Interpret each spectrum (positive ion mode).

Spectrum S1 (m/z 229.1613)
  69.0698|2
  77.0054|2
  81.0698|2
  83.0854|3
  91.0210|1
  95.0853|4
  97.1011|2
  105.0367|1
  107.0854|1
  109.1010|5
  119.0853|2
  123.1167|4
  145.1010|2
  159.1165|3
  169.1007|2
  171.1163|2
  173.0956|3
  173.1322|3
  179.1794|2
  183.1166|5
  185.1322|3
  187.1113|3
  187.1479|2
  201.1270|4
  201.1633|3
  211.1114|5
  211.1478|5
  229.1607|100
Ion formula probably C13H25OS+. The call may need more than this one scan. Retention time: 1092 s.

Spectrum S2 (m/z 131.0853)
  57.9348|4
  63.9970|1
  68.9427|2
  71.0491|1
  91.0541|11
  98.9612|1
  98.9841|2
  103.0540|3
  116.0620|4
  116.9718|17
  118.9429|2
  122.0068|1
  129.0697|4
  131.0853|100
Composition C10H11+; not identified further. Retention time: 1094 s.

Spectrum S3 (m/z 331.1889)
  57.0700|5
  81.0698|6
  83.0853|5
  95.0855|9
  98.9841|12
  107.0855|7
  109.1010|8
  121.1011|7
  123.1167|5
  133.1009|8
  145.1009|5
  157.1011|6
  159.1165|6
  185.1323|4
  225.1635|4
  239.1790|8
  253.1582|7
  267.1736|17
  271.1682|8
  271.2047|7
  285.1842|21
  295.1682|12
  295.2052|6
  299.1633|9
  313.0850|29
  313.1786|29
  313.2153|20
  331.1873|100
Neutral losses: H2O to 313.1786, 2 H2O to 295.1682, CH2O2 to 285.1842, CH2O2 + H2O to 267.1736. By mass alone: 159.1165 C12H15+, 157.1011 C12H13+, 145.1009 C11H13+, 133.1009 C10H13+, 123.1167 C9H15+, 121.1011 C9H13+, 109.1010 C8H13+, 107.0855 C8H11+, 95.0855 C7H11+, 83.0853 C6H11+, 81.0698 C6H9+, 57.0700 C4H9+. Retention time: 1098 s.

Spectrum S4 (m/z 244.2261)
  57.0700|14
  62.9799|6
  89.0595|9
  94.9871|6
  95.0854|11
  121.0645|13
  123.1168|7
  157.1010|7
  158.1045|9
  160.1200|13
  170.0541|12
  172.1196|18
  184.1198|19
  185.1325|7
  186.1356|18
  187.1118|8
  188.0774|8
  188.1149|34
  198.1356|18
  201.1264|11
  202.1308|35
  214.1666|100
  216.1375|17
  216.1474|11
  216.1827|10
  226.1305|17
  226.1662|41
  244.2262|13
By mass alone: 89.0595 C4H9O2+, 57.0700 C4H9+. Retention time: 1116 s.

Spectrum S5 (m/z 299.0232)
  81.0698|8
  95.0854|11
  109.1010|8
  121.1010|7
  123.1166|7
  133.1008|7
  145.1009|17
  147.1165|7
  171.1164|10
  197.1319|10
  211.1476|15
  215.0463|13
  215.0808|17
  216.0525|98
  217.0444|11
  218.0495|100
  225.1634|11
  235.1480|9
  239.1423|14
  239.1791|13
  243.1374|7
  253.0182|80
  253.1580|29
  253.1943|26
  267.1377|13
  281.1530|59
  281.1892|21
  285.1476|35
Neutral losses: CH2O2 to 253.0182. By mass alone: 95.0854 C7H11+, 81.0698 C6H9+. Candidate ion formulas, none certain: C12H12ClN2O3S+ 0.21. Retention time: 1117 s.

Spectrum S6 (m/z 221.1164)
  57.0700|4 = C4H9+
  81.0699|2 = C6H9+
  95.0854|3 = C7H11+
  105.0698|1 = C8H9+
  107.0855|2 = C8H11+
  109.1011|2 = C8H13+
  119.0854|3 = C9H11+
  121.1010|2 = C9H13+
  123.1165|2 = C9H15+ (loss of C4H2O3)
  133.1008|4 = C10H13+ (loss of C3H4O3)
  135.1165|2 = C10H15+ (loss of C3H2O3)
  137.0595|5 = C8H9O2+ (loss of C5H8O)
  147.1167|5 = C11H15+ (loss of C2H2O3)
  151.0750|1 = C9H11O2+ (loss of C4H6O)
  151.1116|1 = C10H15O+ (loss of C3H2O2)
  161.0958|15 = C11H13O+ (loss of C2H4O2)
  161.1321|8
  163.1479|2
  165.0544|9 = C9H9O3+ (loss of C4H8)
  175.1113|4 = C12H15O+ (loss of CH2O2)
  175.1478|12
  177.1636|1
  179.1064|9 = C11H15O2+ (loss of C2H2O)
  193.1219|5 = C12H17O2+ (loss of CO)
  203.1062|3 = C13H15O2+ (loss of H2O)
  203.1429|4
  203.1791|7
  221.1168|100 = C13H17O3+ (precursor)
Composition C13H17O3+; not identified further. A better scan would help confirm this. Retention time: 1125 s.

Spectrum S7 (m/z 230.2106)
  57.0700|2
  72.0443|2
  100.0756|100 = C5H10NO+
  118.0861|8 = C5H12NO2+
  184.1200|2
  188.1149|2
  198.1277|5
  212.1509|3
Likely formula C13H27NO2 ([M+H]+, ion C13H28NO2+). Retention time: 1126 s.

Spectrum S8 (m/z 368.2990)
  57.0699|12 = C4H9+
  59.0492|3
  71.0855|25 = C5H11+
  89.0596|100 = C4H9O2+
  95.0854|2
  107.0699|3
  109.1007|2
  113.1324|3
  133.0857|72 = C6H13O3+
  150.0771|5
  151.0960|6 = C6H15O4+
  164.9064|2
  169.9942|2
  177.1116|10 = C8H17O4+
  195.1219|4 = C8H19O5+
  211.8653|3
  239.1484|27 = C10H23O6+
  284.1354|2
  322.1862|3
  322.2268|3
  334.1012|3
  350.1794|3
  350.2237|10
[M+NH4]+ of C18H38O6; best candidate, uncertain: 3,6,9,12,15-Pentaoxatricosan-1-ol, CCCCCCCCOCCOCCOCCOCCOCCO. Retention time: 1127 s.
Ranked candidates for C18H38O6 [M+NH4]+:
  3,6,9,12,15-Pentaoxatricosan-1-ol, CCCCCCCCOCCOCCOCCOCCOCCO (0.69)
  something else (0.31)

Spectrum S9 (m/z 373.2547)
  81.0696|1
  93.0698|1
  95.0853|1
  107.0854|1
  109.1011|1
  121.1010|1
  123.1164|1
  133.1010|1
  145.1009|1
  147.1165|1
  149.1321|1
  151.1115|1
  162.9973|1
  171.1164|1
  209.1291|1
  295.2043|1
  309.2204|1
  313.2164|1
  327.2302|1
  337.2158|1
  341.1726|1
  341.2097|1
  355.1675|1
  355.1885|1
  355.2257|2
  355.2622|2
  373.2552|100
Composition C18H38NaO6+; not identified further. This ion alone may not settle the call. Retention time: 1127 s.

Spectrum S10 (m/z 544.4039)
  57.0700|16 = C4H9+
  59.0492|3
  69.0698|2
  71.0854|29 = C5H11+
  73.0646|3
  87.0440|5 = C4H7O2+
  89.0596|100 = C4H9O2+
  107.0702|3
  113.1323|5 = C8H17+
  117.0908|4
  133.0857|60 = C6H13O3+
  177.1117|12 = C8H17O4+
  207.1674|2
[M+NH4]+ of C26H54O10; best candidate, uncertain: CCCCCCCCOCCOCCOCCOCCOCCOCCOCCOCCOCCO. Class: Organooxygen compounds. Retention time: 1130 s.
Ranked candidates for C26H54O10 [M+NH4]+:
  CCCCCCCCOCCOCCOCCOCCOCCOCCOCCOCCOCCO (0.57)
  CCCCC(CC)COCCOCCOCCOCCOCCOCCOCCOCCOCCO (0.07)
  something else (0.36)

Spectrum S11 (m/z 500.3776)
  57.0700|15 = C4H9+
  59.0492|3
  69.0699|2
  71.0854|27 = C5H11+
  73.0647|3
  87.0439|5 = C4H7O2+
  89.0596|100 = C4H9O2+
  107.0701|3
  113.1323|5 = C8H17+
  117.0907|3
  133.0857|64 = C6H13O3+
  177.1118|15 = C8H17O4+
[M+NH4]+ of C24H50O9; best candidate, uncertain: CCCCCCCCOCCOCCOCCOCCOCCOCCOCCOCCO. Retention time: 1130 s.
Ranked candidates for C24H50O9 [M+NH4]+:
  CCCCCCCCOCCOCCOCCOCCOCCOCCOCCOCCO (0.65)
  something else (0.35)

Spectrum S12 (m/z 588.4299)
  57.0700|15 = C4H9+
  59.0492|2
  71.0854|31 = C5H11+
  73.0647|4 = C4H9O+
  87.0439|8 = C4H7O2+
  89.0596|100 = C4H9O2+
  107.0702|3
  113.1323|5 = C8H17+
  117.0908|4
  131.0700|2
  133.0857|53 = C6H13O3+
  177.1118|11 = C8H17O4+
[M+NH4]+ of C28H58O11; best candidate, uncertain: CCCCCCCCOCCOCCOCCOCCOCCOCCOCCOCCOCCOCCO. Retention time: 1131 s.
Ranked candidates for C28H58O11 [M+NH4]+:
  CCCCCCCCOCCOCCOCCOCCOCCOCCOCCOCCOCCOCCO (0.50)
  CCCCC(CC)COCCOCCOCCOCCOCCOCCOCCOCCOCCOCCO (0.06)
  something else (0.44)

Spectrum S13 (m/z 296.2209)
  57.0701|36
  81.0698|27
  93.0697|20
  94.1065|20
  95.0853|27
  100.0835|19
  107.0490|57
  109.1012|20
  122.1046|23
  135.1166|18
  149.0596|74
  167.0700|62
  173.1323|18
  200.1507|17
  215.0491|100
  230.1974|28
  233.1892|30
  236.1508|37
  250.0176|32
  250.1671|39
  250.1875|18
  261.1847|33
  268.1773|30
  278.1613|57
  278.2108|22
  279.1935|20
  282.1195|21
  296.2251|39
Ion formula probably C17H30NO3+. Retention time: 1135 s.

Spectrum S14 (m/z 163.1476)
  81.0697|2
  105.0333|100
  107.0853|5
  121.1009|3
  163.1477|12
Ion formula probably C12H19+. Some main peaks are unassigned, so the spectrum may be mixed. Retention time: 1137 s.

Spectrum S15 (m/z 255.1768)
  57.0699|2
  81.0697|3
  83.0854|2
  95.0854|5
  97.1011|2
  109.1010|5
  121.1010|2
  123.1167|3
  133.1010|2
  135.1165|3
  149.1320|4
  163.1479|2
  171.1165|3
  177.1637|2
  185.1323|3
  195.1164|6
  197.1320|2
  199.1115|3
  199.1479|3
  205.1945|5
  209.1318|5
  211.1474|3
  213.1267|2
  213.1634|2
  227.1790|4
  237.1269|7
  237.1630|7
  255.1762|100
By mass alone: 163.1479 C12H19+, 149.1320 C11H17+, 135.1165 C10H15+, 123.1167 C9H15+, 121.1010 C9H13+, 109.1010 C8H13+, 97.1011 C7H13+, 95.0854 C7H11+, 83.0854 C6H11+, 81.0697 C6H9+, 57.0699 C4H9+. Retention time: 1137 s.

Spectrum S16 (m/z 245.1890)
  69.0698|6 = C5H9+
  95.0853|7 = C7H11+
  109.1011|6 = C8H13+
  115.0387|8
  119.0850|5 = C9H11+
  133.1011|5 = C10H13+
  145.1009|8 = C11H13+
  147.1166|5 = C11H15+ (loss of C6H10O)
  157.1008|8 = C12H13+ (loss of C5H12O)
  159.1165|8 = C12H15+ (loss of C5H10O)
  161.0958|7 = C11H13O+ (loss of C6H12)
  161.1322|4 = C12H17+ (loss of C5H8O)
  171.1165|8 = C13H15+ (loss of C4H10O)
  173.1320|4 = C13H17+ (loss of C4H8O)
  185.1319|10 = C14H17+ (loss of C3H8O)
  187.1477|7 = C14H19+ (loss of C3H6O)
  189.1273|5 = C13H17O+ (loss of C4H8)
  199.1478|16 = C15H19+ (loss of C2H6O)
  201.0241|15
  201.1633|7 = C15H21+ (loss of C2H4O)
  203.1066|5
  203.1424|4 = C14H19O+ (loss of C3H6)
  209.1323|5
  215.0396|5
  227.1426|36
  227.1790|18 = C17H23+ (loss of H2O)
  231.0346|14
  245.1896|100 = C17H25O+ (precursor)
Composition C17H25O+; not identified further. Retention time: 1145 s.

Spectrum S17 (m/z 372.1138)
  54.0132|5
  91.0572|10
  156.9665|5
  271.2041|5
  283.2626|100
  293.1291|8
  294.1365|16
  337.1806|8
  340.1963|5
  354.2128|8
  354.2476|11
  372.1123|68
Ion formula probably C17H20FN3NaO2S+. This ion alone may not settle the call. Retention time: 1150 s.

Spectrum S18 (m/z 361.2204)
  57.0699|3
  62.9817|2
  81.0698|3
  95.0854|3
  107.0854|2
  109.1010|3
  119.0856|2
  121.1008|2
  123.1166|3
  129.0180|100 = C5H5O4+
  135.1164|3
  137.1324|2
  147.1164|2
  157.0128|11 = C6H5O5+
  173.1326|2
  185.0805|57 = C9H13O4+
  199.1478|2
  297.2202|3
  315.1737|2
  315.2307|2
  325.2155|3
  329.1520|2
  329.2082|7
  343.1686|5
  343.1882|2
  343.2259|9
  343.2618|3
Likely Tributyl citrate, CCCCOC(=O)CC(O)(CC(=O)OCCCC)C(=O)OCCCC or a close isomer (C18H32O7, [M+H]+). Retention time: 1154 s.
Ranked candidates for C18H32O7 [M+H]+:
  Tributyl citrate, CCCCOC(=O)CC(O)(CC(=O)OCCCC)C(=O)OCCCC (0.22)
  tris(2-methylpropyl) 2-hydroxypropane-1,2,3-tricarboxylate, CC(C)COC(=O)CC(O)(CC(=O)OCC(C)C)C(=O)OCC(C)C (0.11)
  5-hexoxy-3-hexoxycarbonyl-3-hydroxy-5-oxopentanoic acid, CCCCCCOC(=O)CC(O)(CC(=O)O)C(=O)OCCCCCC (0.07)
  CCCCCCOC(=O)CC(O)(CC(=O)OCCCCCC)C(=O)O (0.06)
  tributyl 1-hydroxypropane-1,2,3-tricarboxylate, CCCCOC(=O)CC(C(=O)OCCCC)C(O)C(=O)OCCCC (0.05)
  something else (0.49)

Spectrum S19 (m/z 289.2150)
  81.0697|8 = C6H9+
  88.0756|26
  89.0790|8
  95.0854|17 = C7H11+
  106.0861|39
  107.0894|14
  109.1010|13 = C8H13+
  119.0853|7 = C9H11+
  121.1010|12 = C9H13+
  123.1168|7 = C9H15+
  133.1009|8 = C10H13+
  135.1165|10 = C10H15+
  147.1166|8 = C11H15+
  149.1319|7 = C11H17+
  159.1166|9 = C12H15+
  173.1323|9 = C13H17+
  187.1477|7 = C14H19+
  215.1423|8 = C15H19O+ (loss of C4H10O)
  215.1789|13 = C16H23+ (loss of C3H6O2)
  228.2039|10
  229.1946|14 = C17H25+ (loss of C2H4O2)
  243.1734|14 = C17H23O+ (loss of C2H6O)
  243.2105|17 = C18H27+ (loss of CH2O2)
  253.1940|9 = C19H25+ (loss of 2 H2O)
  257.1523|10
  271.1681|31
  271.2050|34 = C19H27O+ (loss of H2O)
  289.2151|100 = C19H29O2+ (precursor)
Composition C19H29O2+; not identified further. Retention time: 1160 s.

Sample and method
Instrument: Q Exactive HF
Study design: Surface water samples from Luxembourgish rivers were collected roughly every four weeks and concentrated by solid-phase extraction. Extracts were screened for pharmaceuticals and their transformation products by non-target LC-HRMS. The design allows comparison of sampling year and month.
Material: river surface water
Method: LC-HRMS Q Exactive HF, positive mode
Setting: river, Luxembourg monitoring
Extract: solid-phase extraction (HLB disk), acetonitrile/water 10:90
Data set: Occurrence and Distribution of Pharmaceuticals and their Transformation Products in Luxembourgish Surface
